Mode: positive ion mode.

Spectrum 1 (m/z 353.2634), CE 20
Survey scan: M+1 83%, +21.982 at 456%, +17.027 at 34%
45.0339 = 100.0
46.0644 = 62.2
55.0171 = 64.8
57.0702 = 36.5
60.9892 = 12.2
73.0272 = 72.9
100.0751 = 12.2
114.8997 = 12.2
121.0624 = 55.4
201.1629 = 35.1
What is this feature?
Fragments with one fitting formula: 73.0272 C3H5O2+, 55.0171 C3H3O+, 45.0339 C2H5O+. No confident formula. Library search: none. tR 29.5 min.

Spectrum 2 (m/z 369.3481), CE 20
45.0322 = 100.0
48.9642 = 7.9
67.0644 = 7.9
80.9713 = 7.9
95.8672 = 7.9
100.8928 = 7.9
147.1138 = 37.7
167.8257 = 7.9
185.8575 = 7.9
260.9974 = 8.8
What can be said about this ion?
Fragments with one fitting formula: 45.0322 C2H5O+. Formula candidates: C22H45N2O2+ (score 0.15, explains 39%). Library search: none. tR 29.5 min.

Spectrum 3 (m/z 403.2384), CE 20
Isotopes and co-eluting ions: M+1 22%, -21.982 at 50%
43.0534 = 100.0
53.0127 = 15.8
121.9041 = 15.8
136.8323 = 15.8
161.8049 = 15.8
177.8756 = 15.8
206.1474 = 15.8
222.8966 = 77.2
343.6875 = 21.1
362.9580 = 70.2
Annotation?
Fragments with one fitting formula: 53.0127 C2HN2+, 43.0534 C3H7+. No confident formula. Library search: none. tR 29.5 min.

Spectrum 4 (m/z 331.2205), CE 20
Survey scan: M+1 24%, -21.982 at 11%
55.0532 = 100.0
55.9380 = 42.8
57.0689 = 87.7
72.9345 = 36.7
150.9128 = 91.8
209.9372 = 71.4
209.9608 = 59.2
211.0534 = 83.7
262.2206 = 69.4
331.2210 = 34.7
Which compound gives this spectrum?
Fragments with one fitting formula: 57.0689 C4H9+, 55.0532 C4H7+. No confident formula. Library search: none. tR 29.5 min.

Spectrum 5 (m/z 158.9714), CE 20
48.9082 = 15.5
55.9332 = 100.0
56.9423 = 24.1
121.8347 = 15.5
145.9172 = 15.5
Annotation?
Reads as inorganic or metal-containing ion. Confidence 0.65. tR 29.5 min.

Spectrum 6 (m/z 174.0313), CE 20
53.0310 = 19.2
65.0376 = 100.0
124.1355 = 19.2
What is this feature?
Best ion formula, uncertain: C5H8N3O2S+. A better scan would help confirm this. Confidence 0.83. tR 29.5 min.
Ranked candidates for C5H7N3O2S [M+H]+: Tiazotic acid, Cc1nc(SCC(=O)O)n[nH]1, p=13% | none of these, p=87%

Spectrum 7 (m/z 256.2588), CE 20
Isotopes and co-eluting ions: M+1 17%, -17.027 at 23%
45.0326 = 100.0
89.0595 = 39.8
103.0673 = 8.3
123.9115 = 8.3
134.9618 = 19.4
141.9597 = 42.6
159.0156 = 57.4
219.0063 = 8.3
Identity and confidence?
Fragments with one fitting formula: 45.0326 C2H5O+. No confident formula. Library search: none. tR 29.5 min.

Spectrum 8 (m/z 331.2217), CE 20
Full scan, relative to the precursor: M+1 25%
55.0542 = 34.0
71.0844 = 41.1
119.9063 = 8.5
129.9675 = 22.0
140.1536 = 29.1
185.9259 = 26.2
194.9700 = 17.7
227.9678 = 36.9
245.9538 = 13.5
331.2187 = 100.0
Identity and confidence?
Fragments with one fitting formula: 71.0844 C5H11+, 55.0542 C4H7+. No confident formula. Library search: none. tR 29.5 min.

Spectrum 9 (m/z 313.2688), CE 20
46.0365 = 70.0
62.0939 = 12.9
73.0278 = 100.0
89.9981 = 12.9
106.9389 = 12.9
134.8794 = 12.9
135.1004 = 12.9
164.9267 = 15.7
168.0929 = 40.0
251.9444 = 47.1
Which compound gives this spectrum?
Best ion formula, uncertain: C19H37O3+. A better scan would help confirm this. Some main peaks are unassigned, so the spectrum may be mixed. tR 29.5 min.

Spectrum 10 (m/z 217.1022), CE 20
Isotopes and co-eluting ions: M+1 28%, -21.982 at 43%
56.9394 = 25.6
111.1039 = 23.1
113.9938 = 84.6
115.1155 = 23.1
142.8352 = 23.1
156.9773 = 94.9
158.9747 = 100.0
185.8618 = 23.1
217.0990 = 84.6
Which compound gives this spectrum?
Reads as inorganic or metal-containing ion. A better scan would help confirm this. Confidence 0.78. tR 29.5 min.

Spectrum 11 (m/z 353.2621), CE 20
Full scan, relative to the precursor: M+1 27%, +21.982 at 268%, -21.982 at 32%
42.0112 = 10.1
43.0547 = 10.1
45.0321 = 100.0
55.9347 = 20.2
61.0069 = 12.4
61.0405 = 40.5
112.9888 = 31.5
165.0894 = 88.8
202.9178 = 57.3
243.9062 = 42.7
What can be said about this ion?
Best ion formula, uncertain: C21H37O4+. This ion alone may not settle the call. Some main peaks are unassigned, so the spectrum may be mixed. tR 29.5 min.

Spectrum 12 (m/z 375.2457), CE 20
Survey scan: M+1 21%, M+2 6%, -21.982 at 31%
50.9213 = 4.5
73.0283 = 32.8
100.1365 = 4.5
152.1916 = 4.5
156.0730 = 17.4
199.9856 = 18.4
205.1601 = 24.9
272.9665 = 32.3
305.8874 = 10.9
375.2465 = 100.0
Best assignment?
Best ion formula, uncertain: C21H36NaO4+. This ion alone may not settle the call. tR 29.5 min.

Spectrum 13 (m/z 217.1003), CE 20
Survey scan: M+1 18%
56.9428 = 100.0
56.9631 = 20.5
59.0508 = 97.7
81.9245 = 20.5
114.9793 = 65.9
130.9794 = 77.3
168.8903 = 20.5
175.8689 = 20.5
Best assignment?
Reads as inorganic or metal-containing ion. A better scan would help confirm this. Confidence 0.78. tR 29.5 min.

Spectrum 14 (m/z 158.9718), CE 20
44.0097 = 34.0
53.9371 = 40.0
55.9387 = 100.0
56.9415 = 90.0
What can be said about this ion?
Reads as inorganic or metal-containing ion. Confidence 0.80. tR 29.5 min.

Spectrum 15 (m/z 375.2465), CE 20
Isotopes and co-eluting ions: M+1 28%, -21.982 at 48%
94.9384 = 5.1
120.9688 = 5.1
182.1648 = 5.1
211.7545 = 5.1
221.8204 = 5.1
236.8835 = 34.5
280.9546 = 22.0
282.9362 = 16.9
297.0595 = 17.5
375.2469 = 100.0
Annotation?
Best ion formula, uncertain: C21H36NaO4+. This ion alone may not settle the call. tR 29.5 min.

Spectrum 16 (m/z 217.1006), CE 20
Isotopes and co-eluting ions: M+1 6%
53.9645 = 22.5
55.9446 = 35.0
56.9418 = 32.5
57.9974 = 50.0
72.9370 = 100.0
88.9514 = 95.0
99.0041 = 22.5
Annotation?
Reads as inorganic or metal-containing ion. A better scan would help confirm this. Confidence 0.78. tR 29.5 min.

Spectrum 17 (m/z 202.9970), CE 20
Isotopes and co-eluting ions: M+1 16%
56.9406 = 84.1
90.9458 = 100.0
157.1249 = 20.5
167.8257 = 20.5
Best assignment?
Reads as inorganic or metal-containing ion. Confidence 0.65. tR 29.5 min.

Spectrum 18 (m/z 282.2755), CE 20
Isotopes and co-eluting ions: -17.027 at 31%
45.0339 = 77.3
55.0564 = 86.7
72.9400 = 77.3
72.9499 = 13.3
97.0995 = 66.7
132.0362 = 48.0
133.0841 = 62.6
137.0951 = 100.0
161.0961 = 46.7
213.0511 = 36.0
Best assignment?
The ion is C18H36NO+. A better scan would help confirm this. Some main peaks are unassigned, so the spectrum may be mixed. tR 29.5 min.

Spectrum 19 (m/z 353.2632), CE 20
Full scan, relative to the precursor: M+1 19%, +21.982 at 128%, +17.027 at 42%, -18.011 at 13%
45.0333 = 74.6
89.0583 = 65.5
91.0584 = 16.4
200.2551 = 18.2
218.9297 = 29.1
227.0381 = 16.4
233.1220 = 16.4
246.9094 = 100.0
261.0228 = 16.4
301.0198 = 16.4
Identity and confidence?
Fragments with one fitting formula: 89.0583 C4H9O2+, 45.0333 C2H5O+. Possible markers: 89.0583 (polyethylene glycol unit). No confident formula. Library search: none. tR 29.5 min.

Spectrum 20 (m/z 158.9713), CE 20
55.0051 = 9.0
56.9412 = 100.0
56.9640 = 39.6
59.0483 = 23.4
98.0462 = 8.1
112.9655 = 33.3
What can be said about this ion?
Reads as inorganic or metal-containing ion. A better scan would help confirm this. Confidence 0.78. tR 29.5 min.

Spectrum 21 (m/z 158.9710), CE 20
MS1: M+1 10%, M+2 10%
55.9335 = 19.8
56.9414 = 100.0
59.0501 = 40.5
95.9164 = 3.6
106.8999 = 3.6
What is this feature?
Reads as iron adduct ion (FeC4H7O3+). A better scan would help confirm this. Confidence 0.90. tR 29.5 min.

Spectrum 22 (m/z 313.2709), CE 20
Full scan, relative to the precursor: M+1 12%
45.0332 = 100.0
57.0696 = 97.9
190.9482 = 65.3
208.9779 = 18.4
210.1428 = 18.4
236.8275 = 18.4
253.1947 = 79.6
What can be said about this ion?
Best ion formula, uncertain: C19H37O3+. A better scan would help confirm this. Some main peaks are unassigned, so the spectrum may be mixed. tR 29.5 min.

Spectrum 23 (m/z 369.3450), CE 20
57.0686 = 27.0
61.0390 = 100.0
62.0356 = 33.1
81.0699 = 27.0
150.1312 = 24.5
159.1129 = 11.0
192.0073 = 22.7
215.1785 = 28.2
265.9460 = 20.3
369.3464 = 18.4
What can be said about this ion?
Fragments with one fitting formula: 81.0699 C6H9+, 57.0686 C4H9+. Formula candidates: C22H45N2O2+ (score 0.47, explains 52%). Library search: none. The spectrum may be mixed. tR 29.5 min.

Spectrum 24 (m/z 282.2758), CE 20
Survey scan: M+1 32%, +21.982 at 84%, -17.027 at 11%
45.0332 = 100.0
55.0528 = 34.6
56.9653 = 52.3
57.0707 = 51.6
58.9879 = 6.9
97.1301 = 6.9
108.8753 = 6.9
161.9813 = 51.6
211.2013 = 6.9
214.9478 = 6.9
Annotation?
The ion is C18H36NO+. A better scan would help confirm this. Confidence 0.97. tR 29.5 min.

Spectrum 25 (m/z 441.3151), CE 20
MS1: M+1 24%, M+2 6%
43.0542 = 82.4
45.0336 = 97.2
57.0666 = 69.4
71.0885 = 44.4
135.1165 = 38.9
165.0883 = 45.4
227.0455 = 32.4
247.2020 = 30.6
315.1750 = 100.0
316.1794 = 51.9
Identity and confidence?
Fragments with one fitting formula: 45.0336 C2H5O+, 43.0542 C3H7+. No confident formula. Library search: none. tR 29.5 min.

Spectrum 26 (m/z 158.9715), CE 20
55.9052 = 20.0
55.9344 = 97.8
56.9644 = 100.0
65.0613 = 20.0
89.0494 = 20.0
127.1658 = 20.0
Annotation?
Reads as inorganic or metal-containing ion. Confidence 0.65. tR 29.5 min.

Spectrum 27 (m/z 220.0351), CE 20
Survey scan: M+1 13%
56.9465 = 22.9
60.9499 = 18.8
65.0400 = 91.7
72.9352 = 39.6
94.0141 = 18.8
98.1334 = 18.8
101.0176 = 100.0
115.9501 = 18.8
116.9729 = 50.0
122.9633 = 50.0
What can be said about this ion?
Reads as inorganic or metal-containing ion. A better scan would help confirm this. Confidence 0.78. tR 29.5 min.

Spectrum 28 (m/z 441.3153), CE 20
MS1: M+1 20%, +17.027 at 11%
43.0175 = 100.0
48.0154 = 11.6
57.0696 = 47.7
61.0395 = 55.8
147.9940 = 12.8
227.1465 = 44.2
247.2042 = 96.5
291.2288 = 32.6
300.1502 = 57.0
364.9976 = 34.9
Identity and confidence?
Fragments with one fitting formula: 57.0696 C4H9+, 43.0175 C2H3O+. No confident formula. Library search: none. tR 29.5 min.

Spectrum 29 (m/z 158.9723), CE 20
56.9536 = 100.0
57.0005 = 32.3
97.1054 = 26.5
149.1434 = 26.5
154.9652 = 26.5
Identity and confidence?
Reads as iron adduct ion (FeC4H7O3+). A better scan would help confirm this. Confidence 0.90. tR 29.5 min.

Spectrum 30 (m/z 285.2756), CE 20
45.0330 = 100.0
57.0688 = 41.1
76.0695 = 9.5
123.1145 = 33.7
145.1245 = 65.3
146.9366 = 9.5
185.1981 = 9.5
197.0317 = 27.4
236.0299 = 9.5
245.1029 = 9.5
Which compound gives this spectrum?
Fragments with one fitting formula: 57.0688 C4H9+, 45.0330 C2H5O+. No confident formula. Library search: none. tR 29.5 min.

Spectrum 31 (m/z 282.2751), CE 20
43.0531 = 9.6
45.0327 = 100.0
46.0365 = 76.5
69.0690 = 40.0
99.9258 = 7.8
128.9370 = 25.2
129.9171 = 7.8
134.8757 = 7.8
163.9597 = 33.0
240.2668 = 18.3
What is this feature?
The ion is C18H36NO+. A better scan would help confirm this. Confidence 0.97. The spectrum may be mixed. tR 29.5 min.

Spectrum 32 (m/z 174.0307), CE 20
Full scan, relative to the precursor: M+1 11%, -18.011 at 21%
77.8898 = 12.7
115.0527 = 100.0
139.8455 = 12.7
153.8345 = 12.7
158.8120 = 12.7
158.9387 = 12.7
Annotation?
Reads as inorganic or metal-containing ion. Confidence 0.65. tR 29.5 min.

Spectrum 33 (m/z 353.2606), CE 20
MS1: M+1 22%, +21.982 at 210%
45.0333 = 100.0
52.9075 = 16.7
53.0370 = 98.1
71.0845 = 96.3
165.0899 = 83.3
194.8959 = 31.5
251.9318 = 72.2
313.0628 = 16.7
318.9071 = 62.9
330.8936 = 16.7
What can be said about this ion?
Fragments with one fitting formula: 71.0845 C5H11+, 45.0333 C2H5O+. No confident formula. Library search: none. tR 29.5 min.

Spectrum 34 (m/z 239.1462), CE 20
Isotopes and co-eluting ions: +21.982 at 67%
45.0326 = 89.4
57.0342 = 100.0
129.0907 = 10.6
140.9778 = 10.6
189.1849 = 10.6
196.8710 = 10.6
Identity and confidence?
[M+H]+ of C10H22O6, probably pentaethylene glycol, OCCOCCOCCOCCOCCO. Likely class: Organooxygen compounds. A better scan would help confirm this. Confidence 0.72. tR 29.6 min.
Ranked candidates for C10H22O6 [M+H]+: pentaethylene glycol, OCCOCCOCCOCCOCCO, p=72% | none of these, p=28%

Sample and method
Organism: Homo sapiens
MS platform: Bruker TIMS tof MS
Preparation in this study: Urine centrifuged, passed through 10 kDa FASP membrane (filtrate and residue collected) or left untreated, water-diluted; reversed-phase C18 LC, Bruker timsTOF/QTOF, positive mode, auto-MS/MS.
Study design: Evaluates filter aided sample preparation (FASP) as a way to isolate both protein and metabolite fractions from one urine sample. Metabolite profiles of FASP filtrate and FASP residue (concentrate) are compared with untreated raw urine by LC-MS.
Material: urine
Extract: FASP filtrate
This injection: factor: Metabolite peak Area; chromatography: Reversed phase; Bruker Intensity Solo 1.8 C18-2 (2.1 × 100 mm 1.8 μm 90 Å)
Data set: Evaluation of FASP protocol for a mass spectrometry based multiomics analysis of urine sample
